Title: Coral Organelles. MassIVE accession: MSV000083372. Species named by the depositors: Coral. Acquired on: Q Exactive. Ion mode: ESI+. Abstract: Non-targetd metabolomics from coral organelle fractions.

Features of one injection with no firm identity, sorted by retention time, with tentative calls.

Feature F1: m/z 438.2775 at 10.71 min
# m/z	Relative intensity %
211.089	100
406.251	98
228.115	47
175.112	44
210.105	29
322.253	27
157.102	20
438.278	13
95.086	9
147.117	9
Likely formula C25H40ClNO3 ([M+H]+, ion C25H41ClNO3+).
Fragment ions: 95.086 C7H11+ | 147.117 C11H15+ | 157.102 C12H13+ | 175.112 C12H15O+ | 210.105 C12H17ClN+ | 211.089 C12H16ClO+ | 228.115 C12H19ClNO+ | 322.253 C23H32N+ | 406.251 C24H37ClNO2+ loss of CH4O | 438.278 precursor

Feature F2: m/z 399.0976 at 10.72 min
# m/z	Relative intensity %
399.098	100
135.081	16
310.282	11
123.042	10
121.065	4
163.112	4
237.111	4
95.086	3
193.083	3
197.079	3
Fragments with one fitting formula: 163.112 C11H15O+, 135.081 C9H11O+, 121.065 C8H9O+, 95.086 C7H11+. No confident formula. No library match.

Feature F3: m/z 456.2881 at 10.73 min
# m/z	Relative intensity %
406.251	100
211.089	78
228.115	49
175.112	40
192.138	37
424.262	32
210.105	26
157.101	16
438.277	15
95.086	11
Best ion formula, uncertain: C25H43ClNO4+.
Fragment ions: 95.086 C7H11+ | 157.101 C12H13+ | 175.112 C12H15O+ | 192.138 C12H18NO+ | 210.105 C12H17ClN+ | 211.089 C12H16ClO+ | 228.115 C12H19ClNO+ | 406.251 C24H37ClNO2+ loss of CH6O2 | 424.262 C24H39ClNO3+ loss of CH4O | 438.277 C25H41ClNO3+ loss of H2O

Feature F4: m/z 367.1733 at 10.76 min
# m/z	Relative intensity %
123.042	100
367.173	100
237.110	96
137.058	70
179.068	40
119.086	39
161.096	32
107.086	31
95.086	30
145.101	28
Best ion formula, uncertain: C17H28NaO7+.
Fragment ions: 95.086 C7H11+ | 107.086 C8H11+ | 119.086 C9H11+ | 123.042 C5H8NaO2+ | 137.058 C6H10NaO2+ | 145.101 C11H13+ | 161.096 C11H13O+ | 179.068 C8H12NaO3+ | 237.110 C11H18NaO4+ | 367.173 precursor

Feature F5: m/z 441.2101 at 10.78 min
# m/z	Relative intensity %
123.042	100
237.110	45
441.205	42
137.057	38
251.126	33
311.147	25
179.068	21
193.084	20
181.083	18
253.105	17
Likely formula C20H34O9 ([M+Na]+, ion C20H34NaO9+).
Fragment ions: 123.042 C5H8NaO2+ | 137.057 C6H10NaO2+ | 179.068 C8H12NaO3+ | 181.083 C8H14NaO3+ | 193.084 C9H14NaO3+ | 237.110 C11H18NaO4+ | 251.126 C12H20NaO4+ | 253.105 C11H18NaO5+ | 311.147 C14H24NaO6+ | 441.205 precursor

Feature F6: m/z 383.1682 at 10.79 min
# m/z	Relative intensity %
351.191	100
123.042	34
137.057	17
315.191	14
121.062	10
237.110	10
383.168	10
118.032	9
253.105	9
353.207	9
Best ion formula, uncertain: C17H28NaO8+. This scan alone may not settle the call.

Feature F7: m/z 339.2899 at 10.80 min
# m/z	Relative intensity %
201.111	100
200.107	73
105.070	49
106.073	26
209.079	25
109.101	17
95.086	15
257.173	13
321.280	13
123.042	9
Composition C21H39O3+; not identified further. This scan alone may not settle the call.

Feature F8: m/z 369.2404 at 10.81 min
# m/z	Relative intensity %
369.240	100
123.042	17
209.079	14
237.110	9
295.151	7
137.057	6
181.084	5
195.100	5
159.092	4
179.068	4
Best ion formula, uncertain: C22H34NaO3+. Possibly formed in the source.
Fragment ions: 123.042 C5H8NaO2+ | 137.057 C6H10NaO2+ | 179.068 C8H12NaO3+ | 181.084 C8H14NaO3+ | 195.100 C9H16NaO3+ | 369.240 precursor

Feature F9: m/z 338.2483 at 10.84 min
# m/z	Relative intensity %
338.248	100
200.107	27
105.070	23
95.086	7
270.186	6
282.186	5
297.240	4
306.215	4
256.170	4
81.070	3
Likely formula C23H31NO ([M+H]+, ion C23H32NO+).
Fragment ions: 81.070 C6H9+ | 95.086 C7H11+ | 105.070 C8H9+ | 200.107 C13H14NO+ | 256.170 C17H22NO+ loss of C6H10 | 270.186 C18H24NO+ loss of C5H8 | 282.186 C19H24NO+ loss of C4H8 | 338.248 precursor
Possible structures for C23H31NO [M+H]+ (probability): C=C1CCCC(C)(C)C1CCC1=CCN(CCc2ccccc2)C1=O 10% | C=C1CCCC(C)(C)C1CCC1=CC(=O)N(CCc2ccccc2)C1 4% | not listed 86%

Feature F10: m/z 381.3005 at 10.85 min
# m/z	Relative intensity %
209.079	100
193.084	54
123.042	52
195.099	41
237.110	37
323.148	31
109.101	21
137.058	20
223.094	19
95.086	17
Composition C23H41O4+; not identified further. This scan alone may not settle the call. Much of the strong signal is not assigned to this ion.

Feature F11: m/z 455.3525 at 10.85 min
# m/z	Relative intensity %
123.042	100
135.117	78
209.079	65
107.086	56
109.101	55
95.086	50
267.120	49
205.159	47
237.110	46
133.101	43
Composition C30H47O3+; not identified further. Likely class: Prenol lipids.
Fragment ions: 95.086 C7H11+ | 107.086 C8H11+ | 109.101 C8H13+ | 133.101 C10H13+ | 135.117 C10H15+ | 205.159 C14H21O+

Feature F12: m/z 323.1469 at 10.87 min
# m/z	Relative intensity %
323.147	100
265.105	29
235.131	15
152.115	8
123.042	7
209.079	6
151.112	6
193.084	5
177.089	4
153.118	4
Likely formula C15H24O6 ([M+Na]+, ion C15H24NaO6+).
Fragment ions: 123.042 C5H8NaO2+ | 151.112 C10H15O+ | 177.089 C9H14NaO2+ | 193.084 C9H14NaO3+ | 209.079 C9H14NaO4+ | 235.131 C12H20NaO3+ loss of C3H4O3 | 265.105 C12H18NaO5+ loss of C3H6O | 323.147 precursor

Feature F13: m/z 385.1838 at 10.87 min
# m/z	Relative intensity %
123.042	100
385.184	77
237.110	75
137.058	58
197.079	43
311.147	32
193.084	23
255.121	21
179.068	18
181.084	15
Best ion formula, uncertain: C17H30NaO8+.
Fragment ions: 123.042 C5H8NaO2+ | 137.058 C6H10NaO2+ | 179.068 C8H12NaO3+ | 181.084 C8H14NaO3+ | 193.084 C9H14NaO3+ | 197.079 C8H14NaO4+ | 237.110 C11H18NaO4+ | 255.121 C11H20NaO5+ | 311.147 C14H24NaO6+ loss of C3H6O2 | 385.184 precursor

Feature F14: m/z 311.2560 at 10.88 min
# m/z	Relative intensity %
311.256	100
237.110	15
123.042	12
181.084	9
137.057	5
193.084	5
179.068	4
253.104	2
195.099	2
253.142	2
No confident formula. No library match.

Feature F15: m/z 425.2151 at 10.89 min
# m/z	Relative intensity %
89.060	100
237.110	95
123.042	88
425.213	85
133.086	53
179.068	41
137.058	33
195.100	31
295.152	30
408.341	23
Likely formula C20H34O8 ([M+Na]+, ion C20H34NaO8+).
Fragment ions: 89.060 C4H9O2+ | 123.042 C5H8NaO2+ | 133.086 C6H13O3+ | 137.058 C6H10NaO2+ | 179.068 C8H12NaO3+ | 195.100 C9H16NaO3+ | 237.110 C11H18NaO4+ | 295.152 C14H24NaO5+ | 425.213 precursor
